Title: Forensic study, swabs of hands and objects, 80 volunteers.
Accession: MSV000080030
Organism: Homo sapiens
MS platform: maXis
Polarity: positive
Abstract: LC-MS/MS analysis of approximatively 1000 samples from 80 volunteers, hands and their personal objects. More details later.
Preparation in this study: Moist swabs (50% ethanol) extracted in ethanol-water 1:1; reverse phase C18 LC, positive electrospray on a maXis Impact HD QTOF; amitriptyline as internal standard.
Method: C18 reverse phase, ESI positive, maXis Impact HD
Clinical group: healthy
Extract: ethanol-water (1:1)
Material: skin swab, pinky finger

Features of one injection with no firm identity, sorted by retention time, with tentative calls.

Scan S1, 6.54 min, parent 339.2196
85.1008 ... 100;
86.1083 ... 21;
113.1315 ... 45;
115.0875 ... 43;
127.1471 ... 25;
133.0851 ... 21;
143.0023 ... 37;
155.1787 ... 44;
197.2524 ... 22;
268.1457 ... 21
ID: Tentative composition C16H35O5S+.

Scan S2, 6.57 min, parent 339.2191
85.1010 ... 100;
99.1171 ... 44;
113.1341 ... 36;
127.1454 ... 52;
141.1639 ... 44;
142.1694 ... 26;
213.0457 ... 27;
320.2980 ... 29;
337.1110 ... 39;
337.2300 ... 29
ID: Small ions: 141.1639 C10H21+, 99.1171 C7H15+, 85.1010 C6H13+.

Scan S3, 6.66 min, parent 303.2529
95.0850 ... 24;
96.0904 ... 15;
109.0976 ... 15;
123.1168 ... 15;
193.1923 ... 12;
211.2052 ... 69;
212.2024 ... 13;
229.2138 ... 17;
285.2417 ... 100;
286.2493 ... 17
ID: A weak lead: MG 14:0, C17H34O4, [M+H]+. Estimated probability 0.62.
Peak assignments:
  285.2417 C17H33O3+ (H2O lost)
  211.2052 C14H27O+ (C3H8O3 lost)
  123.1168 C9H15+
  95.0850 C7H11+
